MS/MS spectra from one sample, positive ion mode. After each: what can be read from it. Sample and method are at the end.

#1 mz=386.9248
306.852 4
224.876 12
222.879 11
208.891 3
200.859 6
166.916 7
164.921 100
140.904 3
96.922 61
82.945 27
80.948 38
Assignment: Reads as inorganic or metal-containing ion. (p = 0.80). Elutes at 0.6 min.

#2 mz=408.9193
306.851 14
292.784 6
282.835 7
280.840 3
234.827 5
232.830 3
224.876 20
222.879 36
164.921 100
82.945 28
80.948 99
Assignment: Reads as inorganic or metal-containing ion. (p = 0.80). Elutes at 0.6 min.

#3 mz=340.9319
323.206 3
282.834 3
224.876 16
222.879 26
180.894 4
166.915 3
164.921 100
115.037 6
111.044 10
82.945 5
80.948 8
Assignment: Reads as inorganic or metal-containing ion. (p = 0.80). Elutes at 0.6 min.

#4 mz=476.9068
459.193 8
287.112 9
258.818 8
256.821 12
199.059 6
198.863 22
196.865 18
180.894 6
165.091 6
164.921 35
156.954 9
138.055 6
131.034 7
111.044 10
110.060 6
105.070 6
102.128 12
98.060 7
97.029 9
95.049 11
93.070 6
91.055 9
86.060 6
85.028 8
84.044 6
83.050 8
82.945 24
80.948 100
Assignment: Reads as inorganic or metal-containing ion. This scan alone may not settle the call. (p = 0.78). Elutes at 0.6 min.

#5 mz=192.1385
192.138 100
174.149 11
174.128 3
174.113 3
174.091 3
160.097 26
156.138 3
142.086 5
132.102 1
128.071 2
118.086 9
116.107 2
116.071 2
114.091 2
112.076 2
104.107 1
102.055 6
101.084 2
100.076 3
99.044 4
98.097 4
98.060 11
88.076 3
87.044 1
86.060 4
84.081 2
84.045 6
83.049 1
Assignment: Best ion formula, uncertain: C12H18NO+. Elutes at 0.7 min.

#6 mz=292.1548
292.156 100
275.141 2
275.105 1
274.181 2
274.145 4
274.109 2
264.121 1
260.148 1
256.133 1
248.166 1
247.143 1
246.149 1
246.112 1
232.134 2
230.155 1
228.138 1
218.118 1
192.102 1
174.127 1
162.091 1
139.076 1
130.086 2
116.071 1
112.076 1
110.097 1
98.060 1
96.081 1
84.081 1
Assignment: Ion formula C16H22NO4+; adduct and structure open. (p = 1.00). Elutes at 0.7 min.

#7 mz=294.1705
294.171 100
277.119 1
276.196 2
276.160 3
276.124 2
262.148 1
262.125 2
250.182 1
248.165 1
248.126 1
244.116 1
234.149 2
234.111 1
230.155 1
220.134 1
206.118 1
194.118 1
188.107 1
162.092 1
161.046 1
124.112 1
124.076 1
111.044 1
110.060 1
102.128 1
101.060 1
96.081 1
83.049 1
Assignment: Best ion formula, uncertain: C16H24NO4+. (p = 0.51). Elutes at 0.7 min.

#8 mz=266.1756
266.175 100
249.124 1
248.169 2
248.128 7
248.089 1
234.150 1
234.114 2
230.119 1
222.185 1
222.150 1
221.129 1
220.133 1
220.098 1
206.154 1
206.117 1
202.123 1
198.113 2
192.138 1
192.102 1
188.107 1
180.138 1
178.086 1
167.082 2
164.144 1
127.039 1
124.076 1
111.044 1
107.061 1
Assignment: Best ion formula, uncertain: C15H24NO3+. This scan alone may not settle the call. Elutes at 0.7 min.

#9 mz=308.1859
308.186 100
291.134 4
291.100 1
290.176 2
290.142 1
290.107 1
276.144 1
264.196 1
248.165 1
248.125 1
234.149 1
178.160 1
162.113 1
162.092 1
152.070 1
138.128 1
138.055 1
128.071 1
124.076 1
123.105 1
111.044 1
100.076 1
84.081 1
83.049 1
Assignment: Best ion formula, uncertain: C17H26NO4+. (p = 0.55). Elutes at 0.7 min.

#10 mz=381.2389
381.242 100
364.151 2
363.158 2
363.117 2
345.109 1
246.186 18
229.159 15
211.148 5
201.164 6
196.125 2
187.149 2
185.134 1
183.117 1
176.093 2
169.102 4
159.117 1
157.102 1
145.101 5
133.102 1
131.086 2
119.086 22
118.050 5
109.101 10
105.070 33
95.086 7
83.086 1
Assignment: Formula candidates: C20H33N2O5+ (score 0.48, explains 81%). Low-mass fragments fit 119.086 C9H11+, 118.050 C4H8NO3+, 109.101 C8H13+, 105.070 C8H9+, 95.086 C7H11+. Elutes at 0.7 min.

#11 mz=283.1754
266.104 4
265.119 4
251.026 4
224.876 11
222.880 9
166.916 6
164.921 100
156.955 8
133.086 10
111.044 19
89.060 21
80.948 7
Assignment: Best ion formula, uncertain: C12H27O7+. Much of the strong signal is not assigned to this ion. Elutes at 0.7 min.

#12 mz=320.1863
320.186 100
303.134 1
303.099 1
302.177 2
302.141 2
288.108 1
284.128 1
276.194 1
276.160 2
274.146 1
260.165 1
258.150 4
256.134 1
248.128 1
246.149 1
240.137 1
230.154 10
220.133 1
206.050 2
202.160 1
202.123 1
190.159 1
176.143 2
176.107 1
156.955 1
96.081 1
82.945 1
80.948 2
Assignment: Best ion formula, uncertain: C18H26NO4+. (p = 0.85). Elutes at 0.8 min.

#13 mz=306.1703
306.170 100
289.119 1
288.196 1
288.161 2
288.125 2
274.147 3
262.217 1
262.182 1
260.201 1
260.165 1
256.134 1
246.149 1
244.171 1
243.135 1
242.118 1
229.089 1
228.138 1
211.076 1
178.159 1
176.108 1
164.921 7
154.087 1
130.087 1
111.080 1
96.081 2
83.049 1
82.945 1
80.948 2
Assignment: Best ion formula, uncertain: C17H24NO4+. Elutes at 0.8 min.

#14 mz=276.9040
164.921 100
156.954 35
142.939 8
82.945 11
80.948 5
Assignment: Reads as inorganic or metal-containing ion. (p = 0.80). Elutes at 0.8 min.

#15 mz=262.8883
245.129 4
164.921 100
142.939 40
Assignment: Reads as inorganic or metal-containing ion. (p = 0.80). Elutes at 0.8 min.

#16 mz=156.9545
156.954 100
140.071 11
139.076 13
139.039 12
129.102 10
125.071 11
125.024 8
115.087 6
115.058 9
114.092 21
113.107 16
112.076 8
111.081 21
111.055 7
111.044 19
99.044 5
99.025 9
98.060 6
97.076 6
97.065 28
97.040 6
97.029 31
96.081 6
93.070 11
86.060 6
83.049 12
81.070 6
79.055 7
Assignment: No confident match or formula. Elutes at 0.8 min.

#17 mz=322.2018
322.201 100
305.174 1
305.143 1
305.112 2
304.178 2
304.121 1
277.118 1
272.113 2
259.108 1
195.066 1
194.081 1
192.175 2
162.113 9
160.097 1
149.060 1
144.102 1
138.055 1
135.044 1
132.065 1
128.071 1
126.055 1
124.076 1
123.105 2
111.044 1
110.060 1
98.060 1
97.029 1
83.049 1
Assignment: Ion C18H28NO4+, likely [M+H]+ of C18H27NO4; structure open. This scan alone may not settle the call. (p = 0.70). Elutes at 0.8 min.

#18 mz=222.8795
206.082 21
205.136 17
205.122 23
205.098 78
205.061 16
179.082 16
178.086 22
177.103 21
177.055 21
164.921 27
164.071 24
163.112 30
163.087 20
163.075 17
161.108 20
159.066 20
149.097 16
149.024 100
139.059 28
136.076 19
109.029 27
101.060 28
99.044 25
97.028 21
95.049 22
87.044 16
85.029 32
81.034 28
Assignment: Unknown. Elutes at 0.8 min.

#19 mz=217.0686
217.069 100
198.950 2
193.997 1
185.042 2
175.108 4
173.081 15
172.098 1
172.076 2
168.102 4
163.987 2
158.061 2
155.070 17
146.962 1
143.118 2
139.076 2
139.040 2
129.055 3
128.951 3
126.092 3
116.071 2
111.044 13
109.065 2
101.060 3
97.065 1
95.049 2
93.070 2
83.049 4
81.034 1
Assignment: Ion C7H14NaO6+, likely [M+Na]+ of C7H14O6; structure open. Elutes at 0.8 min.

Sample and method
Source given for the study: Ocean Environmental Samples
Mass spectrometer: Q Exactive
Sample metadata: method: Q Exactive
Project: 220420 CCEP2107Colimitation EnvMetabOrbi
